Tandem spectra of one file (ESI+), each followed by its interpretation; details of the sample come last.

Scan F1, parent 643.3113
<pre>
55.0552 : 27
110.0611 : 26
124.0761 : 54 C7H10NO+
126.0918 : 60 C7H12NO+
148.0753 : 27
150.0921 : 32
162.0919 : 55 C10H12NO+
166.0871 : 51 C9H12NO2+
180.1022 : 999 C10H14NO2+
186.0913 : 27
194.1178 : 49 C11H16NO2+
202.0857 : 57
204.1025 : 50 C12H14NO2+
206.0817 : 85 C11H12NO3+
215.7668 : 22
220.0969 : 39
227.0826 : 45 C13H11N2O2+
230.0820 : 31
232.0972 : 136 C13H14NO3+
246.1140 : 62 C14H16NO3+
248.0907 : 30
272.1283 : 221 C16H18NO3+
274.1436 : 52
290.1389 : 168 C16H20NO4+
303.1712 : 195 C17H23N2O3+
305.1859 : 33
308.1131 : 44 C15H18NO6+
323.1396 : 95 C19H19N2O3+
331.1676 : 32
341.1498 : 648 C19H21N2O4+
351.2277 : 27
400.2225 : 43 C20H31N3NaO4+
431.1864 : 27
433.1929 : 26
442.9507 : 24
518.2288 : 166
</pre>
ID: Ion formula probably C34H44N4NaO7+. This ion alone may not settle the call. Observed at 235 s.

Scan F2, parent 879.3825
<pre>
70.0662 : 42 C4H8N+
72.0815 : 99 C4H10N+
84.0812 : 31
86.0972 : 53 C5H12N+
145.0287 : 224 C9H5O2+
177.0549 : 999 C10H9O3+
248.1272 : 49
265.1554 : 86 C14H21N2O3+
273.7877 : 30
291.1347 : 40 C15H19N2O4+
307.0953 : 36
308.0668 : 63 C16H10N3O4+
325.1071 : 89
351.0869 : 128 C20H15O6+
422.1597 : 94
439.1870 : 241 C24H27N2O6+
527.2861 : 45
619.4666 : 39
</pre>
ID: C48H55N4O12+; most likely C48H54N4O12 as [M+H]+. No structure assigned. Observed at 236 s.
Ranked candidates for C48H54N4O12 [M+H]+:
COc1cc(C=CC(=O)NCCCCN(C(=O)C=Cc2ccc(O)c(OC)c2)N(CCCCNC(=O)C=Cc2ccc(O)c(OC)c2)C(=O)C=Cc2ccc(O)c(OC)c2)ccc1O (in silico), p=0.11
none of these, p=0.89

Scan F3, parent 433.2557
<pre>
69.0710 : 421 C5H9+
76.0402 : 600
81.0709 : 923 C6H9+
83.0866 : 374 C6H11+
85.0657 : 348 C5H9O+
93.0710 : 728 C7H9+
95.0864 : 862 C7H11+
97.0660 : 383 C6H9O+
105.0709 : 533 C8H9+
107.0865 : 844 C8H11+
109.1019 : 642 C8H13+
119.0869 : 364 C9H11+
121.1017 : 555 C9H13+
131.0862 : 479 C10H11+
133.1018 : 506 C10H13+
135.1170 : 539 C10H15+
145.1021 : 511 C11H13+
147.1177 : 753 C11H15+
149.1337 : 428 C11H17+
157.1023 : 558 C12H13+
159.1182 : 638 C12H15+
161.1331 : 563 C12H17+
162.1134 : 731
173.1335 : 395 C13H17+
180.1037 : 743
185.1333 : 372 C14H17+
187.1489 : 468 C14H19+
199.1499 : 346
211.1495 : 357 C16H19+
271.2055 : 411 C19H27O+ (loss of C4H11NaO5)
339.2706 : 434
340.2730 : 371
379.3041 : 476
397.3130 : 754
414.3037 : 426
415.3103 : 999
</pre>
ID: Ion formula probably C23H38NaO6+. This ion alone may not settle the call. Observed at 237 s.

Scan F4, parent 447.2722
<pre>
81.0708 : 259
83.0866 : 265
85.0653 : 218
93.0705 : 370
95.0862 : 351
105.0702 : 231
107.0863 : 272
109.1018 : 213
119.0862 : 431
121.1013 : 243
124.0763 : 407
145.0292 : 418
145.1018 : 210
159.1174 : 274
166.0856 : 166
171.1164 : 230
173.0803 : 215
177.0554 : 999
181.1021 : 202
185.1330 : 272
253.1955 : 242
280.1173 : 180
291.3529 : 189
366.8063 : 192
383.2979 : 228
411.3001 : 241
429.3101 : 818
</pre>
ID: Fragments with one fitting formula: 159.1174 C12H15+, 145.1018 C11H13+, 124.0763 C7H10NO+, 121.1013 C9H13+, 119.0862 C9H11+, 109.1018 C8H13+, 107.0863 C8H11+, 105.0702 C8H9+, 95.0862 C7H11+, 93.0705 C7H9+, 85.0653 C5H9O+, 81.0708 C6H9+. Formula: undetermined. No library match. Observed at 238 s.

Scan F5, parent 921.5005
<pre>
81.0342 : 251 C5H5O+
95.0499 : 135 C6H7O+
123.0446 : 191 C7H7O2+
135.0810 : 119 C9H11O+
157.1018 : 132 C12H13+
171.1169 : 298 C13H15+
187.1486 : 168 C14H19+
199.1118 : 120 C14H15O+
203.1077 : 142 C13H15O2+
213.1284 : 119 C15H17O+
217.0864 : 168 C13H13O3+
217.1230 : 151 C14H17O2+
223.1487 : 137 C17H19+
225.1281 : 150 C16H17O+
239.1445 : 118 C17H19O+
243.1390 : 189 C16H19O2+
257.1547 : 244 C17H21O2+
273.1853 : 393 C18H25O2+
283.1701 : 133 C19H23O2+
285.1493 : 218 C18H21O3+
295.1707 : 130 C20H23O2+
303.1595 : 356 C18H23O4+
307.1693 : 130 C21H23O2+
325.1807 : 128 C21H25O3+
337.2174 : 143 C23H29O2+
343.1909 : 165 C21H27O4+
349.1811 : 161 C23H25O3+
355.2274 : 999 C23H31O3+
365.2119 : 193 C24H29O3+
367.1918 : 195 C23H27O4+
383.2222 : 169 C24H31O4+
385.2039 : 127
389.2107 : 169
407.2229 : 125 C26H31O4+
425.2326 : 280 C26H33O5+
461.2539 : 158 C26H37O7+
</pre>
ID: Ion formula probably C52H73O14+. Observed at 241 s.

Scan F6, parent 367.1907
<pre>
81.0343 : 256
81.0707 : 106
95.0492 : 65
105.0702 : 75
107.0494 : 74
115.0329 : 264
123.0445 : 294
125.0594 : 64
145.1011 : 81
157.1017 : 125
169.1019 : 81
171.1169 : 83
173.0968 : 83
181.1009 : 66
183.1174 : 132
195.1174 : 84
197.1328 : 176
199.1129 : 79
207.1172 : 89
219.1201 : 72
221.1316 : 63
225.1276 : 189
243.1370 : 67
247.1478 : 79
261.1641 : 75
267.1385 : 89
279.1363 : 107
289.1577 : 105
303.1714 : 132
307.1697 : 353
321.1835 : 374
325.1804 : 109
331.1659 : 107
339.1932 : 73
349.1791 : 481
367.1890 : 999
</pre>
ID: Mass differences fit C2H2O to 325.1804, C2H4O2 to 307.1697. Fragments with one fitting formula: 171.1169 C13H15+, 169.1019 C13H13+, 157.1017 C12H13+, 145.1011 C11H13+, 123.0445 C7H7O2+, 107.0494 C7H7O+, 105.0702 C8H9+, 95.0492 C6H7O+, 81.0707 C6H9+, 81.0343 C5H5O+. Formula: undetermined. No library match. Observed at 241 s.

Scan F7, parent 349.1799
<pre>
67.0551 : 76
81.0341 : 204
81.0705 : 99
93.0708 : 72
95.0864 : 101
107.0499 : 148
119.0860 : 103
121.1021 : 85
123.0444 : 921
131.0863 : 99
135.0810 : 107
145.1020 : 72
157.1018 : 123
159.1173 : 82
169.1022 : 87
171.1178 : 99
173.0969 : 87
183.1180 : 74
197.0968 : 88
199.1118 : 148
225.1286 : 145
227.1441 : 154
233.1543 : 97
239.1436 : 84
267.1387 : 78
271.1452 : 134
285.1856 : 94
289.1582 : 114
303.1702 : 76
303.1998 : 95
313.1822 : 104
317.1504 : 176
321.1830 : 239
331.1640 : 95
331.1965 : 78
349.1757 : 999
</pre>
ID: Mass differences fit C2H4O2 to 289.1582. Candidate ion formulas, none certain: C23H25O3+, score 0.68. Under C23H25O3+: fragment formulas: 267.1387 C18H19O2+, 239.1436 C17H19O+, 233.1543 C15H21O2+, 227.1441 C16H19O+, 225.1286 C16H17O+, 199.1118 C14H15O+, 197.0968 C14H13O+, 183.1180 C14H15+, 173.0969 C12H13O+, 171.1178 C13H15+, 169.1022 C13H13+, 159.1173 C12H15+, 157.1018 C12H13+, 145.1020 C11H13+, 135.0810 C9H11O+, 131.0863 C10H11+, 123.0444 C7H7O2+, 121.1021 C9H13+, 119.0860 C9H11+, 107.0499 C7H7O+, 95.0864 C7H11+, 93.0708 C7H9+, 81.0705 C6H9+, 81.0341 C5H5O+, 67.0551 C5H7+. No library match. Observed at 241 s.

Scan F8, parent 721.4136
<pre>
60.0453 : 41 C2H6NO+
68.9102 : 32
86.0972 : 251 C5H12N+
95.9958 : 30
120.0812 : 999 C8H10N+
180.1021 : 40 C10H14NO2+
181.0613 : 69 C8H9N2O3+
199.0723 : 77
199.1812 : 100 C11H23N2O+
207.1133 : 114 C11H15N2O2+
221.1753 : 36
227.1755 : 72 C12H23N2O2+
235.1096 : 55
245.1874 : 67 C12H25N2O3+
271.1978 : 31
300.1352 : 35
318.1454 : 66 C16H20N3O4+
336.1541 : 55
346.1396 : 174
348.1931 : 41 C18H26N3O4+
360.1654 : 38
364.1507 : 255 C17H22N3O6+
477.2340 : 101
539.2383 : 42 C24H35N4O10+ (loss of C11H22N2)
636.0477 : 41
</pre>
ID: Ion formula probably C35H57N6O10+. Observed at 245 s.

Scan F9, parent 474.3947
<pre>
69.0706 : 36 C5H9+
81.0707 : 58 C6H9+
83.0862 : 58 C6H11+
95.0863 : 130 C7H11+
100.0763 : 50
105.0709 : 40 C8H9+
107.0865 : 80 C8H11+
109.1019 : 99 C8H13+
119.0860 : 47 C9H11+
121.1020 : 96 C9H13+
123.1172 : 42 C9H15+
127.1120 : 45 C8H15O+
131.0858 : 47 C10H11+
133.1017 : 81 C10H13+
135.0808 : 111 C9H11O+
135.1174 : 93 C10H15+
145.1007 : 39 C11H13+
147.1175 : 74 C11H15+
149.0963 : 48 C10H13O+
149.1332 : 51 C11H17+
161.1328 : 61 C12H17+
163.1124 : 41 C11H15O+
166.0867 : 31 C9H12NO2+
173.1332 : 47 C13H17+
175.1127 : 53 C12H15O+
203.1436 : 72 C14H19O+
203.1801 : 80 C15H23+
205.1582 : 33
215.1807 : 44 C16H23+
312.0634 : 43
313.0692 : 81
314.0780 : 149
398.4130 : 32
430.3703 : 40 C28H48NO2+ (loss of C2H4O)
439.3562 : 40
474.3942 : 999 C30H52NO3+ (precursor)
</pre>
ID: Composition C30H52NO3+; not identified further. Observed at 247 s.

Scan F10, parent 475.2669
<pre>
55.0553 : 45 C4H7+
69.0706 : 57 C5H9+
81.0707 : 142 C6H9+
91.0551 : 76 C7H7+
93.0709 : 76 C7H9+
95.0867 : 71 C7H11+
97.0657 : 54 C6H9O+
98.0136 : 51
99.0813 : 76 C6H11O+
107.0861 : 81 C8H11+
109.1022 : 95 C8H13+
119.0856 : 51 C9H11+
121.1019 : 82 C9H13+
123.1172 : 46 C9H15+
133.1028 : 74
135.0810 : 73 C9H11O+
157.1015 : 61 C12H13+
159.1170 : 99 C12H15+
175.1490 : 83 C13H19+
203.1446 : 59 C14H19O+
246.8908 : 58
313.0707 : 96
314.0790 : 205
371.8526 : 48
437.7111 : 58
457.2544 : 66
475.2669 : 999 C25H40NaO7+ (precursor)
</pre>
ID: Ion formula probably C25H40NaO7+. Observed at 249 s.

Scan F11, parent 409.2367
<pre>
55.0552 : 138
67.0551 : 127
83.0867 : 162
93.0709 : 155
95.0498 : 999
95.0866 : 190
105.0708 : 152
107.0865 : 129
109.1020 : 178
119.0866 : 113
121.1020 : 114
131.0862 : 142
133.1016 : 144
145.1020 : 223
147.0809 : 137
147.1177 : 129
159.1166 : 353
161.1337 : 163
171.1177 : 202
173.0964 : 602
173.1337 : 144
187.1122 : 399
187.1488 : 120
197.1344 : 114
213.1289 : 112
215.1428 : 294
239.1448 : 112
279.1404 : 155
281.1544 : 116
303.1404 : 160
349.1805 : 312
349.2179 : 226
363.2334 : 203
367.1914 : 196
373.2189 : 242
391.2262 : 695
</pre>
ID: Mass differences fit H2O to 391.2262, C3H6 to 367.1914. Fragments with one fitting formula: 173.1337 C13H17+, 171.1177 C13H15+, 147.1177 C11H15+, 145.1020 C11H13+, 133.1016 C10H13+, 131.0862 C10H11+, 121.1020 C9H13+, 109.1020 C8H13+, 107.0865 C8H11+, 105.0708 C8H9+, 95.0498 C6H7O+. Candidate ion formulas, none certain: C21H34ClN4O2+, score 0.08. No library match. Observed at 250 s.

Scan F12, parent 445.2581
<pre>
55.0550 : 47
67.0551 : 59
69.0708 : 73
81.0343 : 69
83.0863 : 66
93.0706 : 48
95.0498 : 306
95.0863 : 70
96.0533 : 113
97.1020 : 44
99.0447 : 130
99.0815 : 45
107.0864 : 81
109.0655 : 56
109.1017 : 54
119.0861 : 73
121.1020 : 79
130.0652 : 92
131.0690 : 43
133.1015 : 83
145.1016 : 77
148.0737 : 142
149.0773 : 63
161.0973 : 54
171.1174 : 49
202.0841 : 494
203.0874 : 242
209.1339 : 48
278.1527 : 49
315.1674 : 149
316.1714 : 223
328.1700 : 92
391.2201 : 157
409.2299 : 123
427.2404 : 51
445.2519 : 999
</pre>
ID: Fragments with one fitting formula: 171.1174 C13H15+, 145.1016 C11H13+, 133.1015 C10H13+, 130.0652 C9H8N+, 121.1020 C9H13+, 119.0861 C9H11+, 109.1017 C8H13+, 109.0655 C7H9O+, 107.0864 C8H11+, 99.0447 C5H7O2+, 97.1020 C7H13+, 95.0863 C7H11+, 95.0498 C6H7O+, 93.0706 C7H9+, 83.0863 C6H11+, 81.0343 C5H5O+, 55.0550 C4H7+. Often a marker: 130.0652 (indole methylene); isomers are possible. Formula: undetermined. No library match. Observed at 251 s.

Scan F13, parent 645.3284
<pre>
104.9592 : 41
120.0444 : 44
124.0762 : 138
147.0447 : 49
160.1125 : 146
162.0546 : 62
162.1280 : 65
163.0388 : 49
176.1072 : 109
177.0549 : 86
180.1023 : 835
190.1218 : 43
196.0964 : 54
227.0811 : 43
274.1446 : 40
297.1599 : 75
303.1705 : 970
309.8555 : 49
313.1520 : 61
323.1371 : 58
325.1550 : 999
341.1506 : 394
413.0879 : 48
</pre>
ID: Fragments with one fitting formula: 162.1280 C11H16N+, 160.1125 C11H14N+, 124.0762 C7H10NO+. Formula: undetermined. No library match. Observed at 251 s.

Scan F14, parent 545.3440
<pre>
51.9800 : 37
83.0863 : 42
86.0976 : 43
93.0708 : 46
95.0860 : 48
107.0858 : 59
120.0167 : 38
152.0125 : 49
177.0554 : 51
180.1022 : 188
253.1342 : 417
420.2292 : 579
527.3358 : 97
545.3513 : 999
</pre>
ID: Mass differences fit H2O to 527.3358. Fragments with one fitting formula: 107.0858 C8H11+, 95.0860 C7H11+, 83.0863 C6H11+. Formula: undetermined. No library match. Observed at 255 s.

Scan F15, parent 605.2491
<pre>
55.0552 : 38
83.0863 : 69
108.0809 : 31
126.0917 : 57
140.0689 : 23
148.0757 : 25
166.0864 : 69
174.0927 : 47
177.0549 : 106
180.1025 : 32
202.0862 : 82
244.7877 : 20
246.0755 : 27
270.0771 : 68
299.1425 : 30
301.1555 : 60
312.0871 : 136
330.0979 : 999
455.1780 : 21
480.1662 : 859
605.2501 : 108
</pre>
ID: Fragments with one fitting formula: 126.0917 C7H12NO+, 83.0863 C6H11+. Formula: undetermined. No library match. Observed at 258 s.

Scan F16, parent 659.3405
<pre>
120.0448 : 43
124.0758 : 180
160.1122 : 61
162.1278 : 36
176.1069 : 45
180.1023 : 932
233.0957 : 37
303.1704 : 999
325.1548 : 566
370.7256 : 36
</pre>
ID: Fragments with one fitting formula: 160.1122 C11H14N+, 124.0758 C7H10NO+. Formula: undetermined. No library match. Observed at 265 s.

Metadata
Sample origin: Homo sapiens
Acquired on: Q Exactive
Run details: time: visit T2; extract: methanol-water (1:1); material: feces; clinical group: rheumatoid arthritis; method: C18 reverse phase, ESI positive, Q Exactive; treatment: anti-inflammatory diet
Data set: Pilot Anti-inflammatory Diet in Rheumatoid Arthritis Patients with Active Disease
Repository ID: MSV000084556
